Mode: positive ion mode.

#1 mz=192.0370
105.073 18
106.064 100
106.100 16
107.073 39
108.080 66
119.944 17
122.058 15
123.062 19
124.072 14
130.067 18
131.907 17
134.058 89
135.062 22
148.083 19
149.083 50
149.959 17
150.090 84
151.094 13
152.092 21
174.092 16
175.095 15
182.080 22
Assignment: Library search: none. No formula scored well. Retention 3.3 min.

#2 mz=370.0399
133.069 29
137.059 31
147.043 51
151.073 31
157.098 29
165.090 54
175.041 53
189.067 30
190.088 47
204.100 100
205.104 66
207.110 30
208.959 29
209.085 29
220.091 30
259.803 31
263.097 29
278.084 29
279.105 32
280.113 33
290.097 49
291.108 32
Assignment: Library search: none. Formula candidates: C17H18Cl2NO2S+ 0.09. Retention 3.7 min.

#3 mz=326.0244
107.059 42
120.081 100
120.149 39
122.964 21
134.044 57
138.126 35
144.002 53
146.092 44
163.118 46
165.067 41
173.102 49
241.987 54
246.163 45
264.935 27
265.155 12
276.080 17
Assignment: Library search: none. Formula candidates: C12H12N3O4S2+ 0.22. Retention 3.9 min.

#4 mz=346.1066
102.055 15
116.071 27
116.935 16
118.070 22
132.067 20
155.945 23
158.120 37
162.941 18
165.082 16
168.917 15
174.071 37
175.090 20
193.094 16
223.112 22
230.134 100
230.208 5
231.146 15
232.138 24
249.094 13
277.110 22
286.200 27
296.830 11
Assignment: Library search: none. No formula scored well. By mass alone: 158.120 C8H16NO2+, 116.071 C5H10NO2+, 102.055 C4H8NO2+. Retention 4.2 min.

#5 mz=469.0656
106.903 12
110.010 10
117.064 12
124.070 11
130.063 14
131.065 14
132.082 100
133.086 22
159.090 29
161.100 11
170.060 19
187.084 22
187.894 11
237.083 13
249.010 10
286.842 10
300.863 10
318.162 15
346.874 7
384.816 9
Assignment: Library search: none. Formula candidates: C17H17N4O10S+ 0.24. By mass alone: 117.064 C4H9N2O2+. Retention 4.4 min.

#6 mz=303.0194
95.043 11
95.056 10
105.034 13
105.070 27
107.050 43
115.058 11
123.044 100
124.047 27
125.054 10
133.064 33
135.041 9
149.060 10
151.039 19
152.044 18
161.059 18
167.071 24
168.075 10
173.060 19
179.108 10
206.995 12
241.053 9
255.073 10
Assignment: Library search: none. Formula candidates: C11H12ClN2O4S+ 0.10. Retention 4.6 min.

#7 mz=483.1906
133.052 4 C5H9O4+
134.061 4 C8H8NO+
146.059 21
147.067 16 C6H11O4+
148.076 7
160.076 14 C10H10NO+
172.076 7
173.082 16 C8H13O4+
174.087 6
189.101 100
190.110 16
191.116 15
235.050 5
245.130 15
246.134 12
247.136 5
263.044 5
278.124 5
481.150 32
Assignment: [M+Na]+ of C27H28N2O5; a weak lead is Cc1c(OCC(=O)N2CC3CC(C2)c2cccc(=O)n2C3)ccc2c3c(c(=O)oc12)CCCC3 or something close to it. This ion alone may not settle the call. Confidence 0.58. Retention 4.6 min.

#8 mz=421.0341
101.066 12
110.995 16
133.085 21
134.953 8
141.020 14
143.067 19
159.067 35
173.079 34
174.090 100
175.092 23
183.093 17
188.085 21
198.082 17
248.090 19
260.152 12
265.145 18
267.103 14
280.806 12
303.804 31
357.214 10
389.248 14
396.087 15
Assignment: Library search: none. Formula candidates: C16H17BrF3N2O3+ 0.37. Retention 4.9 min.

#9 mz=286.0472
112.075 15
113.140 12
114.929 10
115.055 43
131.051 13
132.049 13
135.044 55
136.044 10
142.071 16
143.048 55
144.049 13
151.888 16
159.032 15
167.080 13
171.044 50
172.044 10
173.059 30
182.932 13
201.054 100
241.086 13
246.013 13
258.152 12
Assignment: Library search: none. Formula candidates: C10H12N3O5S+ 0.11. Retention 5.2 min.

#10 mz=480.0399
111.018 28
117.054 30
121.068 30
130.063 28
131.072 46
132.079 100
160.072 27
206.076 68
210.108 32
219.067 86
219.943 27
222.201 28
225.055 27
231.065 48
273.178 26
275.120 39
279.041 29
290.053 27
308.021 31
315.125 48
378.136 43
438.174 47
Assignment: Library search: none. No formula scored well. By mass alone: 117.054 C5H9O3+. Retention 5.4 min.

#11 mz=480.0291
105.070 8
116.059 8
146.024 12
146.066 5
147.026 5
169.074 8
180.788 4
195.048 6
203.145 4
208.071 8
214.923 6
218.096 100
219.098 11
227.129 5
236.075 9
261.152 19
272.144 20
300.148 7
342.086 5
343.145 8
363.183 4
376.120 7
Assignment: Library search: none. Formula candidates: C18H24BrKN3O3S+ 0.23. Retention 5.7 min.

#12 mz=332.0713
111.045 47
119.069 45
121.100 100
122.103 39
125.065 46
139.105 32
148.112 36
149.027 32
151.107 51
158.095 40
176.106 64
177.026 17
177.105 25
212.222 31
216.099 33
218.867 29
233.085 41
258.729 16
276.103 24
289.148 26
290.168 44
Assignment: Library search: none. No formula scored well. By mass alone: 151.107 C5H15N2O3+, 119.069 C5H11O3+. Retention 5.8 min.

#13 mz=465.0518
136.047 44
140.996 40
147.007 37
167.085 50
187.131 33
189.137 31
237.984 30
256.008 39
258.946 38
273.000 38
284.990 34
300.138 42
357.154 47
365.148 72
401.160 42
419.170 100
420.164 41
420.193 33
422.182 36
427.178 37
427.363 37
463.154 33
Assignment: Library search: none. No formula scored well. Mass differences fit C6H12O6 to 284.990. Retention 6.1 min.

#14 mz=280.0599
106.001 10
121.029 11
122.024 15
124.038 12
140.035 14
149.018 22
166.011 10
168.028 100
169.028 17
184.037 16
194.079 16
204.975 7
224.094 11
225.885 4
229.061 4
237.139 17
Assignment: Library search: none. Formula candidates: C8H14N3O6S+ 0.13. Retention 6.2 min.

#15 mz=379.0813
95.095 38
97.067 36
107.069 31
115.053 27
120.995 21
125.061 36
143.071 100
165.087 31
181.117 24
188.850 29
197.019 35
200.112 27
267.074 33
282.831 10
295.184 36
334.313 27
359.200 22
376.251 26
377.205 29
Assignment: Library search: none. No formula scored well. By mass alone: 107.069 C4H11O3+, 97.067 C6H9O+. Retention 6.5 min.

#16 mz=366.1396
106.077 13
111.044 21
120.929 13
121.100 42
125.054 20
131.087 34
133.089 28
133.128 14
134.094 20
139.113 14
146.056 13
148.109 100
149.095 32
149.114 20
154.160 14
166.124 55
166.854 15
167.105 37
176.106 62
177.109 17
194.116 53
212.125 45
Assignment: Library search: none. No formula scored well. By mass alone: 154.160 C10H20N+. Retention 6.8 min.

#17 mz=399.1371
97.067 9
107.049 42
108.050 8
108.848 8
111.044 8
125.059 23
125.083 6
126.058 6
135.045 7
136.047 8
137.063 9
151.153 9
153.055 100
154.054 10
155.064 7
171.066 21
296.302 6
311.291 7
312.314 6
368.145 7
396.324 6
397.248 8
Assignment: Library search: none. Formula candidates: C21H23N2O4S+ 0.29. Retention 7.2 min.

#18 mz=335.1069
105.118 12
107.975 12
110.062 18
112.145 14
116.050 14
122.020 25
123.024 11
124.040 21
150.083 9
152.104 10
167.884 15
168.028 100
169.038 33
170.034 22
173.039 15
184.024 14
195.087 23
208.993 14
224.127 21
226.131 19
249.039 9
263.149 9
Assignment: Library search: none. Formula candidates: C16H19N2O4S+ 0.10. Retention 7.2 min.

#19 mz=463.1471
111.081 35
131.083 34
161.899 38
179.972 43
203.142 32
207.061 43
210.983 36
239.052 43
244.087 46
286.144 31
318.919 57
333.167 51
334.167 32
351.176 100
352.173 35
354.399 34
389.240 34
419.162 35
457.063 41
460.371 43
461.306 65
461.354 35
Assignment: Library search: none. No formula scored well. Mass differences fit CO2 to 419.162. Retention 7.4 min.

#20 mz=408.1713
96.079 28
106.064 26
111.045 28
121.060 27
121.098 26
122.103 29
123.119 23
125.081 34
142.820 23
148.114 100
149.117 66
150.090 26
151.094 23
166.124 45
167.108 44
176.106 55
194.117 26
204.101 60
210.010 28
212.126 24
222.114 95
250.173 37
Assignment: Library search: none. No formula scored well. By mass alone: 149.117 C7H17O3+, 123.119 C9H15+. Retention 7.4 min.

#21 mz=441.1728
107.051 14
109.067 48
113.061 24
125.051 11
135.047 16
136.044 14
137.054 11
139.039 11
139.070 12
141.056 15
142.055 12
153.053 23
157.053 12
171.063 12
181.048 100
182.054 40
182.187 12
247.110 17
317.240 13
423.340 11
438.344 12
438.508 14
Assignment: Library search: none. No formula scored well. By mass alone: 109.067 C7H9O+. Retention 7.8 min.

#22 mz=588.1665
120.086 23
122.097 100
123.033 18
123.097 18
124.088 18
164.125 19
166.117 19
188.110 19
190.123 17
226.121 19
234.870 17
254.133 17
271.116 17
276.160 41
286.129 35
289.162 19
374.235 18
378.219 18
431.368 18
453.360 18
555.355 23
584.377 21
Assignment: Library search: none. No formula scored well. By mass alone: 122.097 C8H12N+. Retention 8.2 min.

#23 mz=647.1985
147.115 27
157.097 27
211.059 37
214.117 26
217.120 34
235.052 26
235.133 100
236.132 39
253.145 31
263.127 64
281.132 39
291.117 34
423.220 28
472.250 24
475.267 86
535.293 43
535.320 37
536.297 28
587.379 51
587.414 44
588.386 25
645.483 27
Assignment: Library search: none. No formula scored well. Retention 8.3 min.

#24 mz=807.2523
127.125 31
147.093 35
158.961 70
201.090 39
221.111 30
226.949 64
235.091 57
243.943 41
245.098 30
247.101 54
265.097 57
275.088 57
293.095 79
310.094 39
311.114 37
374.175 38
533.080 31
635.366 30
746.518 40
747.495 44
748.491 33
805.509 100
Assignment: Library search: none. No formula scored well. By mass alone: 127.125 C7H15N2+. Retention 8.9 min.

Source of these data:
Mass spectrometer: maXis
Study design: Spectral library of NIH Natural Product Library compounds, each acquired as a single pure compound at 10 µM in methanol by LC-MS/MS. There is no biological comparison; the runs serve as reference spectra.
Method: Bruker maXis qTOF, positive ESI, C18 reversed phase LC-MS/MS
Run type: standard
Material: natural product library compound MLS001158244
Title: NIH Natural Products Library
